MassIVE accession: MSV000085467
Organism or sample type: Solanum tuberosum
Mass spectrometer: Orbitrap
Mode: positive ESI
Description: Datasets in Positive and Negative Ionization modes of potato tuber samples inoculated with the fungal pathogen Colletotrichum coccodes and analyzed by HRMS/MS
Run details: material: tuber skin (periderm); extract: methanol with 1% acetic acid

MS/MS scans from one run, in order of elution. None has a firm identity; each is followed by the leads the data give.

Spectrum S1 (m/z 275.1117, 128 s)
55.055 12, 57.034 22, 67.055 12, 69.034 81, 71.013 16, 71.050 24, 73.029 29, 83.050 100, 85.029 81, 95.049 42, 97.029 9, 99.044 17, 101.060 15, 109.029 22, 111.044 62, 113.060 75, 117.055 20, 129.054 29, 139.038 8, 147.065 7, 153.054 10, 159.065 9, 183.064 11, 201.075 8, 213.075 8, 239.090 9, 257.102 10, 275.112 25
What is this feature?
Ion formula probably C12H19O7+. Confidence 0.73.

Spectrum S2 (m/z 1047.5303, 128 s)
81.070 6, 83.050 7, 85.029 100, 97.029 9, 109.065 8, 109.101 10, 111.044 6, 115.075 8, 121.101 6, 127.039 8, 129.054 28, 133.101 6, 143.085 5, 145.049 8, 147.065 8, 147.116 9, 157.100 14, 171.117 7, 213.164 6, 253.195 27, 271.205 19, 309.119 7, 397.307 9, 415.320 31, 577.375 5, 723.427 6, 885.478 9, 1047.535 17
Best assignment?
Ion C51H83O22+, likely [M+H-H2O]+ of C51H84O23; structure open. Class: Steroids and steroid derivatives. Confidence 0.92.
Structure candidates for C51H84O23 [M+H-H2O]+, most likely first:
  CC(CCC1(O)OC2CC3C4CC=C5CC(OC6OC(COC7OC(CO)C(O)C(O)C7O)C(O)C(O)C6OC6OC(C)C(O)C(O)C6O)CCC5(C)C4CCC3(C)C2C1C)COC1OC(CO)C(O)C(O)C1O 7%
  Protodeltonin, CC(CCC1(O)OC2CC3C4CC=C5CC(OC6OC(CO)C(OC7OC(CO)C(O)C(O)C7O)C(O)C6OC6OC(C)C(O)C(O)C6O)CCC5(C)C4CCC3(C)C2C1C)COC1OC(CO)C(O)C(O)C1O 4%
  not listed 89%

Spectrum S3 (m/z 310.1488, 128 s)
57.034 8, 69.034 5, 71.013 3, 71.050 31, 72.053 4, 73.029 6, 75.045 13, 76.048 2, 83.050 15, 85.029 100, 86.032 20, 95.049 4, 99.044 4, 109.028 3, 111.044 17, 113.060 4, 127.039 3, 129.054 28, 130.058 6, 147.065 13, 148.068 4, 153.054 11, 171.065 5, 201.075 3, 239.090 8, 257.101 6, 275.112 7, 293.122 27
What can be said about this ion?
Candidate ion formulas, none certain: C12H24NO8+ (score 0.41, explains 69%); C16H24NO3S+ (score 0.11, explains 75%). Precursor loses NH3 to 293.122. By mass alone: 85.029 C4H5O2+, 83.050 C5H7O+, 75.045 C3H7O2+, 71.050 C4H7O+, 57.034 C3H5O+.

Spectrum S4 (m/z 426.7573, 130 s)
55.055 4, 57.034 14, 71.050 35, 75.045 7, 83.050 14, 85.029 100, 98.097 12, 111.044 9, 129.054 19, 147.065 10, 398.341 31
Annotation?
By mass alone: 98.097 C6H12N+, 85.029 C4H5O2+, 83.050 C5H7O+, 71.050 C4H7O+, 57.034 C3H5O+.

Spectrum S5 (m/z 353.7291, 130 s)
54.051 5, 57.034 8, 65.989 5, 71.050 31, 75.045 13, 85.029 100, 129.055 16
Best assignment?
By mass alone: 85.029 C4H5O2+, 75.045 C3H7O2+, 71.050 C4H7O+, 57.034 C3H5O+.

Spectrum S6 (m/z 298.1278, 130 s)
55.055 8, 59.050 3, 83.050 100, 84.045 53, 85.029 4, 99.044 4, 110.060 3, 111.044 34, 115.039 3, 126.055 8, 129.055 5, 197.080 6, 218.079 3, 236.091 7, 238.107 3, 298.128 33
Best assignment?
Assigned ions: 236.091 C12H14NO4+, 126.055 C6H8NO2+, 111.044 C6H7O2+, 84.045 C4H6NO+, 83.050 C5H7O+, 55.055 C4H7+. Ion formula probably C14H20NO6+. Confidence 0.53.

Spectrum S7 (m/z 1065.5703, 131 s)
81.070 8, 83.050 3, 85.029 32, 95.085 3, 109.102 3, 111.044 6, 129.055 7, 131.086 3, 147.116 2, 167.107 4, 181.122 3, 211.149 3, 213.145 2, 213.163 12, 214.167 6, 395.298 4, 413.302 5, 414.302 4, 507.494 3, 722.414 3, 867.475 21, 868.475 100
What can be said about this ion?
The ion is C51H86NO22+. The selected precursor is its M+1 isotope peak. Confidence 0.97.

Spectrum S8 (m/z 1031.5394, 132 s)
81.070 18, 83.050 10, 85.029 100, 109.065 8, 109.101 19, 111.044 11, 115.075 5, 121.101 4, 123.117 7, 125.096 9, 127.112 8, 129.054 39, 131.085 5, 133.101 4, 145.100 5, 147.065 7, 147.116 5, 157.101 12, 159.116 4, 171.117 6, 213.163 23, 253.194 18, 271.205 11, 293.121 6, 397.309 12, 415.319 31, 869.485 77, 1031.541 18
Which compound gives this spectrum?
The ion is C51H83O21+. A better scan would help confirm this. Confidence 0.97.
Structure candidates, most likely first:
  Protodioscin, CC(CCC1(O)OC2CC3C4CC=C5CC(OC6OC(CO)C(OC7OC(C)C(O)C(O)C7O)C(O)C6OC6OC(C)C(O)C(O)C6O)CCC5(C)C4CCC3(C)C2C1C)COC1OC(CO)C(O)C(O)C1O as [M+H-H2O]+ 26%
  Pseudoprotodioscin, CC1=C(CCC(C)COC2OC(CO)C(O)C(O)C2O)OC2CC3C4CC=C5CC(OC6OC(CO)C(OC7OC(C)C(O)C(O)C7O)C(O)C6OC6OC(C)C(O)C(O)C6O)CCC5(C)C4CCC3(C)C12 as [M+H]+ 6%
  CC(CCC1(O)OC2CC3C4CC=C5CC(OC6OC(CO)C(O)C(OC7OC(C)C(O)C(O)C7O)C6OC6OC(C)C(O)C(O)C6O)CCC5(C)C4CCC3(C)C2C1C)COC1OC(CO)C(O)C(O)C1O as [M+H-H2O]+ 3%
  not listed 65%

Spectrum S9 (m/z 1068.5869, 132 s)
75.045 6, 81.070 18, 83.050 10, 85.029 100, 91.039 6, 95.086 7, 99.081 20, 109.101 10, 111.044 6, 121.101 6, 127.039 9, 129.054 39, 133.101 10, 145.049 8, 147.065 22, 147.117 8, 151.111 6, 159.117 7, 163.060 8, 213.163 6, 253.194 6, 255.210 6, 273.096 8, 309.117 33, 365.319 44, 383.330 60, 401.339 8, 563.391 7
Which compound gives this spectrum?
By mass alone: 133.101 C10H13+, 109.101 C8H13+, 85.029 C4H5O2+, 83.050 C5H7O+, 81.070 C6H9+.

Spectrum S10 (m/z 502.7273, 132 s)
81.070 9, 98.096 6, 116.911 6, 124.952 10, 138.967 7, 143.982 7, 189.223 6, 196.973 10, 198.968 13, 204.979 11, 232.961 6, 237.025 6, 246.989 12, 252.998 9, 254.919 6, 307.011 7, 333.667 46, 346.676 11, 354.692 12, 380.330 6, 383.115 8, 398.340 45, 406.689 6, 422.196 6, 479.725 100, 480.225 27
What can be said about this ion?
Likely inorganic or metal-containing ion. Confidence 0.80.

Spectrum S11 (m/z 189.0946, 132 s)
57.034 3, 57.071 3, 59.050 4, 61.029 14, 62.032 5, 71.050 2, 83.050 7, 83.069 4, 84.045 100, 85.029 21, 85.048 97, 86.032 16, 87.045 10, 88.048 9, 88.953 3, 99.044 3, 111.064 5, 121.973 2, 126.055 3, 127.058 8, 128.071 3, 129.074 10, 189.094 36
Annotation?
The ion is C8H14NO4+. The selected precursor is its M+1 isotope peak. Confidence 0.94.

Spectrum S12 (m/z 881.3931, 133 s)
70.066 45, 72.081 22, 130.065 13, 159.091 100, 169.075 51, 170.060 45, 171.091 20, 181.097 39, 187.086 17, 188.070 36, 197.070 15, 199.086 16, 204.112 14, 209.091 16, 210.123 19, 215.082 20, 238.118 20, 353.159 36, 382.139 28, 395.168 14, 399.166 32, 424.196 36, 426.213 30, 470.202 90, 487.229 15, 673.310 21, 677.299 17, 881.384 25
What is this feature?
By mass alone: 159.091 C10H11N2+, 130.065 C9H8N+, 72.081 C4H10N+, 70.066 C4H8N+.

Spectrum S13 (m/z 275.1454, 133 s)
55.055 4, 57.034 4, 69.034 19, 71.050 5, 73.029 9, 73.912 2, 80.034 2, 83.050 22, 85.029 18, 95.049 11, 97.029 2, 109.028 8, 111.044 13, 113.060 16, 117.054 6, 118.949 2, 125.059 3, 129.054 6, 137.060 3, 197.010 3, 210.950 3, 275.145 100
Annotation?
By mass alone: 83.050 C5H7O+, 73.029 C3H5O2+, 71.050 C4H7O+, 69.034 C4H5O+, 57.034 C3H5O+.

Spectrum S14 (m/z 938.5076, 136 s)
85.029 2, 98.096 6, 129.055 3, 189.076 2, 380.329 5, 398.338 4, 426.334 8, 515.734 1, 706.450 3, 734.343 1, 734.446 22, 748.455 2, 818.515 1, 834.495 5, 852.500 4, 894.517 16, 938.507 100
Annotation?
Precursor loses CO2 to 894.517. By mass alone: 98.096 C6H12N+, 85.029 C4H5O2+.

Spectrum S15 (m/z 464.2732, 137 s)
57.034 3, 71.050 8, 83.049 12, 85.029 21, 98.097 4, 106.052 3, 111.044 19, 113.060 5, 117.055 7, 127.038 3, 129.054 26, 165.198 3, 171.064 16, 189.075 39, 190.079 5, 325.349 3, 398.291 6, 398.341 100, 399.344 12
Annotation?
By mass alone: 117.055 C5H9O3+, 85.029 C4H5O2+, 83.049 C5H7O+, 71.050 C4H7O+.

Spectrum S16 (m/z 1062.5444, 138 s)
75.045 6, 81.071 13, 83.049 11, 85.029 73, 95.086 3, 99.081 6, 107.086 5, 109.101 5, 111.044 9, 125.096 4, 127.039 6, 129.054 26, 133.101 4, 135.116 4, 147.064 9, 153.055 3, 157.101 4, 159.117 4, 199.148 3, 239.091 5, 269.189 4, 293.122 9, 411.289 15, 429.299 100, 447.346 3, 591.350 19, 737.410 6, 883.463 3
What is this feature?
Ion C51H84NO22+, likely [M+NH4]+ of C51H80O22; structure open. Confidence 0.83.

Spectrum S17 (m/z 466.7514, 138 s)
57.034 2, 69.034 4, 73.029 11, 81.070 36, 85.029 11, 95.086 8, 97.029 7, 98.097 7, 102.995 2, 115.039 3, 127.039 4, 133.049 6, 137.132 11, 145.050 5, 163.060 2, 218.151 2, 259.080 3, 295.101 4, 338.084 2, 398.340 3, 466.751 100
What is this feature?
By mass alone: 137.132 C10H17+, 95.086 C7H11+, 85.029 C4H5O2+, 81.070 C6H9+, 73.029 C3H5O2+.

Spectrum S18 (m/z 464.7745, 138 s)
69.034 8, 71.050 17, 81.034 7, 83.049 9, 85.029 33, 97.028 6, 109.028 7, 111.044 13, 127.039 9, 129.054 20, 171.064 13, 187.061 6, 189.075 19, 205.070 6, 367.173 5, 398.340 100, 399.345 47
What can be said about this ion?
By mass alone: 85.029 C4H5O2+, 83.049 C5H7O+, 81.034 C5H5O+, 71.050 C4H7O+, 69.034 C4H5O+.

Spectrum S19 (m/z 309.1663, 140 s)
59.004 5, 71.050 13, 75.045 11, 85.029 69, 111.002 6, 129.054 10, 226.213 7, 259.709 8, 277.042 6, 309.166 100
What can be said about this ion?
Candidate ion formulas, none certain: C12H25N2O7+ (score 0.30, explains 60%). By mass alone: 85.029 C4H5O2+, 75.045 C3H7O2+, 71.050 C4H7O+.
